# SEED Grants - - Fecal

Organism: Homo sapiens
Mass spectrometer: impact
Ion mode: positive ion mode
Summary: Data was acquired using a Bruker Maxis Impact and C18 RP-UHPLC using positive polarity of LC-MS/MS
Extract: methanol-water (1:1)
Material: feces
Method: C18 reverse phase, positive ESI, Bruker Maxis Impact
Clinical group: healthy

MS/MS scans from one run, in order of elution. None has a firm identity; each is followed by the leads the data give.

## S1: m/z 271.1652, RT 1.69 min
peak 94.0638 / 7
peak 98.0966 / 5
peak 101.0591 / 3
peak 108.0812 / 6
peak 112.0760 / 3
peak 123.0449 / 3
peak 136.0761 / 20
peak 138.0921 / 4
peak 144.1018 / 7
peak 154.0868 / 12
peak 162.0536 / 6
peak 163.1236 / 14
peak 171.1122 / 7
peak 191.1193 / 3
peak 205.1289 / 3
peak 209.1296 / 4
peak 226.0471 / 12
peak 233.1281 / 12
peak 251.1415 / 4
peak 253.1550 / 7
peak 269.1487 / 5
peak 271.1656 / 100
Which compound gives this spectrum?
Precursor loses H2O to 253.1550. Main product ions: 253.1550 C13H21N2O3+, 171.1122 C8H15N2O2+, 163.1236 C10H15N2+, 154.0868 C8H12NO2+, 144.1018 C7H14NO2+, 136.0761 C8H10NO+. Tentative composition C13H23N2O4+. (p = 0.70)

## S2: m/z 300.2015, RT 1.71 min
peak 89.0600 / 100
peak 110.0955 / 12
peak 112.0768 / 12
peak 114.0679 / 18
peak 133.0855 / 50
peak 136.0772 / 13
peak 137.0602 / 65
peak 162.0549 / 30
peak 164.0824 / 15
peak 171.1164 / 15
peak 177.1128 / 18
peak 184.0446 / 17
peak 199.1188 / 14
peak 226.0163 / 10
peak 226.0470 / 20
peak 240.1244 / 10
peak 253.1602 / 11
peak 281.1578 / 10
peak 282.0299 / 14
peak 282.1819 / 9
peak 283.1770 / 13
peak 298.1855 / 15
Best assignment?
Precursor loses NH3 to 283.1770. Small ions: 89.0600 C4H9O2+.

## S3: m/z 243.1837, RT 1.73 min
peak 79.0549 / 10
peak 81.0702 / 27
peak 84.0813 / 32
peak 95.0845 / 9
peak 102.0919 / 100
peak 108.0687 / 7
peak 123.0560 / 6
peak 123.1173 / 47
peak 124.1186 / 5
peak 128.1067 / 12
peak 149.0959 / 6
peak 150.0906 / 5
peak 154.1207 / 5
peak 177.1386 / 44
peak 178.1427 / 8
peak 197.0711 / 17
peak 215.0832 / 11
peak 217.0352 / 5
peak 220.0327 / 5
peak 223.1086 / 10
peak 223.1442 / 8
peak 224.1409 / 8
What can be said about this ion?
Small ions: 84.0813 C5H10N+, 79.0549 C6H7+.

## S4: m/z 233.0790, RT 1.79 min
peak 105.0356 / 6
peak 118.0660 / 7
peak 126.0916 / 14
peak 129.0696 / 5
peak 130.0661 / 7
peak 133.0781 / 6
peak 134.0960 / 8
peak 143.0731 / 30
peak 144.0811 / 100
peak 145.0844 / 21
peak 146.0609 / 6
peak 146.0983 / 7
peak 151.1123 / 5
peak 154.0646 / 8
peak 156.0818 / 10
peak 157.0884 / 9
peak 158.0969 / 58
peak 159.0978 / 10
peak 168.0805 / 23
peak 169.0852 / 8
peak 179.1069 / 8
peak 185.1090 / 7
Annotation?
Composition C11H14NaO4+; not identified further. This ion alone may not settle the call. Some main peaks are unassigned, so the spectrum may be mixed.

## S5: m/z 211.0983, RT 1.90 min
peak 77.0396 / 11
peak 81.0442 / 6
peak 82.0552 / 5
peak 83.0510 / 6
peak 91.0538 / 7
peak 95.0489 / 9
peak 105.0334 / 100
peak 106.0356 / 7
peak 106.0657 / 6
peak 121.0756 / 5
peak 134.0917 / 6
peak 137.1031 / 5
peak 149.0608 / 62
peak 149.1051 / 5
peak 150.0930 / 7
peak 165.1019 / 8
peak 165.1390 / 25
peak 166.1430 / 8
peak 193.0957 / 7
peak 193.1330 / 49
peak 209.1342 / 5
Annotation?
Tentatively 2-(2-Hydroxyethoxy)ethyl benzoate, O=C(OCCOCCO)c1ccccc1 (C11H14O4, [M+H]+). Class: Benzene and substituted derivatives. This scan alone may not settle the call. (p = 0.70).
Chance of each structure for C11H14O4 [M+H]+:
2-(2-Hydroxyethoxy)ethyl benzoate, O=C(OCCOCCO)c1ccccc1 (70%)
other (30%)

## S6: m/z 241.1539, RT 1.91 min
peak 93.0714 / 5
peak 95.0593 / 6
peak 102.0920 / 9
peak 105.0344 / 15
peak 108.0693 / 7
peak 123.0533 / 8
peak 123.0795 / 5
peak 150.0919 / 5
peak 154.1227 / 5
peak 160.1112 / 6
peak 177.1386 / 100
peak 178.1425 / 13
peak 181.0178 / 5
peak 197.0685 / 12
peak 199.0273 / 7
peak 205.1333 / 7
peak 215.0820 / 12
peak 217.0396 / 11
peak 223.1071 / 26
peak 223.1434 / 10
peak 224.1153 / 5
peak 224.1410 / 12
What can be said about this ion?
Precursor loses CH2O2 + H2O to 177.1386. Candidate ion formulas, none certain: C12H21N2O3+ 0.62. Top candidate: [M+H]+ of C12H20N2O3. Assuming C12H21N2O3+: fragment formulas: 223.1434 C12H19N2O2+, 205.1333 C12H17N2O+, 177.1386 C11H17N2+, 160.1112 C11H14N+, 105.0344 C7H5O+, 102.0920 C5H12NO+.

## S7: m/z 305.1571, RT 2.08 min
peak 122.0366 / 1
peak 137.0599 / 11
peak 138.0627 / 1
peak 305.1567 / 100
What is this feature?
Likely Hexaethylene glycol, OCCOCCOCCOCCOCCOCCO (C12H26O7, [M+Na]+). This ion alone may not settle the call. (p = 0.76)

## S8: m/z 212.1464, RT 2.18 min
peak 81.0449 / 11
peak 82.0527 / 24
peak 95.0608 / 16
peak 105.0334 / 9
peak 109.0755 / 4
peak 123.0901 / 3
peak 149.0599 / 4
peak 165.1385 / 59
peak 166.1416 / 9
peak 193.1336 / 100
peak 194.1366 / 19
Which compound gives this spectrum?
Tentative composition C11H19N2O2+. The selected precursor is its M+1 isotope peak. (p = 0.65)

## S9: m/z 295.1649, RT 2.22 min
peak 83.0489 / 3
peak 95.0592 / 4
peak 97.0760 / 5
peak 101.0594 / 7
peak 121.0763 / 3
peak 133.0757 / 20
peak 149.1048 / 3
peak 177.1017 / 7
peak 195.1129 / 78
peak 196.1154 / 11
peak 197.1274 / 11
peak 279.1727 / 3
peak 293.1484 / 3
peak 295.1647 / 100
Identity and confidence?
Composition C15H23N2O4+; not identified further. This scan alone may not settle the call. (p = 0.91)

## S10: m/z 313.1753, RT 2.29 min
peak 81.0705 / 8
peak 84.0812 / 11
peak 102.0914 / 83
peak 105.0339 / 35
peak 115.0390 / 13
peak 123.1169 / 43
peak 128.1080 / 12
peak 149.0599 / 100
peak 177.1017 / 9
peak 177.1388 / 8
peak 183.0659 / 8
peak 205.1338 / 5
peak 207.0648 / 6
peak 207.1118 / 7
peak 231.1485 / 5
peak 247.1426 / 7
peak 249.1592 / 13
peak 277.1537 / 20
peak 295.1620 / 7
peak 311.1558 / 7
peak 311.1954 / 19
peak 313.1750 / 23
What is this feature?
Precursor loses 2 H2O to 277.1537, CH2O2 + H2O to 249.1592. Candidate ion formulas, none certain: C15H25N2O5+ 0.86. Top candidate: [M+H]+ of C15H24N2O5. Assuming C15H25N2O5+: fragment formulas: 149.0599 C9H9O2+, 102.0914 C5H12NO+.

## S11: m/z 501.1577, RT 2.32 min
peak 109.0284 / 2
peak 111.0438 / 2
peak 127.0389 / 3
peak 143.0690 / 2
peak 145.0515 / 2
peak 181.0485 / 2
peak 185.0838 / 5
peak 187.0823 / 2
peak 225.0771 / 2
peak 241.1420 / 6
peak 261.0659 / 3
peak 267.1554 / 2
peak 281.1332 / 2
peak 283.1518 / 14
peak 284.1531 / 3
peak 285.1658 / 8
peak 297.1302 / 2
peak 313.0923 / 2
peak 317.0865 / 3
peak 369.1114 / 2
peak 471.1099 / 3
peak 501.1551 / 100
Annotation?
[M+Na]+ of C20H30O13; a weak lead is Kelampayoside A, COc1cc(OC2OC(COC3OCC(O)(CO)C3O)C(O)C(O)C2O)cc(OC)c1OC or something close to it. This scan alone may not settle the call. (p = 0.52)

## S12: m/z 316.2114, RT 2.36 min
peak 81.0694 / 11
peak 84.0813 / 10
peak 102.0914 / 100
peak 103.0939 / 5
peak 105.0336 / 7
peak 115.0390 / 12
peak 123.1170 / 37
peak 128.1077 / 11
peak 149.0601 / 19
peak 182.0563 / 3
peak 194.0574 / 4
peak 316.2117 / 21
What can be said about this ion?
Assigned ions: 149.0601 C9H9O2+, 123.1170 C9H15+, 115.0390 C5H7O3+, 102.0914 C5H12NO+. C16H30NO5+; most likely C16H29NO5 as [M+H]+. No structure assigned. Class: Fatty Acyls. (p = 0.89).
Chance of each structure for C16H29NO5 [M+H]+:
COC(=O)CCC(=O)OCCN1C(C)(C)CC(O)CC1(C)C (11%)
CC1(C)CC(OC(=O)CCCC(=O)O)CC(C)(C)N1CCO (in silico) (3%)
COC(=O)CCC(=O)OC1CC(C)(C)N(CCO)C(C)(C)C1 (in silico) (3%)
other (83%)

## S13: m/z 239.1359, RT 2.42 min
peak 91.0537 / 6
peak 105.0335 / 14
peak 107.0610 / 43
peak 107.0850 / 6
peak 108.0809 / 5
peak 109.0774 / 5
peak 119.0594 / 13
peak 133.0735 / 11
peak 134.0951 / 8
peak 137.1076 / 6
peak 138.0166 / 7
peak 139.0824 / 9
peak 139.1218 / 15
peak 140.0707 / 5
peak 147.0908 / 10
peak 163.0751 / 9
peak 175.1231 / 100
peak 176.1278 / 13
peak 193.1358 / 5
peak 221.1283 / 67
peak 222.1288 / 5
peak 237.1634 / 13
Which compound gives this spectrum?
Small ions: 109.0774 C6H9N2+. Candidate ion formulas, none certain: C10H20N2NaO3+ 0.10.

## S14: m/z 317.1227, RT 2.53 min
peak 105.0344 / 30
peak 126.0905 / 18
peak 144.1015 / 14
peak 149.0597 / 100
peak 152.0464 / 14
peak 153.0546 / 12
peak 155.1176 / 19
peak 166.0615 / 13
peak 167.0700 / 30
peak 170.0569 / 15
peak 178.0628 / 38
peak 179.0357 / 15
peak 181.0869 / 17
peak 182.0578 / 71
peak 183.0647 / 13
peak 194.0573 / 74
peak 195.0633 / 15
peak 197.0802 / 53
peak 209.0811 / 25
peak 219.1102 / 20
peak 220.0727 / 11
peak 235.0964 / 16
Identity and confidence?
C14H21O8+; most likely C14H20O8 as [M+H]+. No structure assigned. This scan alone may not settle the call. (p = 0.79)

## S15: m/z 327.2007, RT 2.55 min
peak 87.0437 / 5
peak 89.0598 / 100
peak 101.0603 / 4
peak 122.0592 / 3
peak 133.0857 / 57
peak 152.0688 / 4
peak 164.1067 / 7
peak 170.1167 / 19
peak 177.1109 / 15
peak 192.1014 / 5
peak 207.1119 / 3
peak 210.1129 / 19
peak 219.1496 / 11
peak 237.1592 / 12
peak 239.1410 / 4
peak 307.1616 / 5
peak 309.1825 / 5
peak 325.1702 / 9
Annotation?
Main product ions: 177.1109 C8H17O4+, 133.0857 C6H13O3+, 89.0598 C4H9O2+. Likely heptaethylene glycol, OCCOCCOCCOCCOCCOCCOCCO (C14H30O8, [M+H]+). Class: Organooxygen compounds. (p = 0.89).
Chance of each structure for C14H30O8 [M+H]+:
heptaethylene glycol, OCCOCCOCCOCCOCCOCCOCCO (89%)
other (11%)
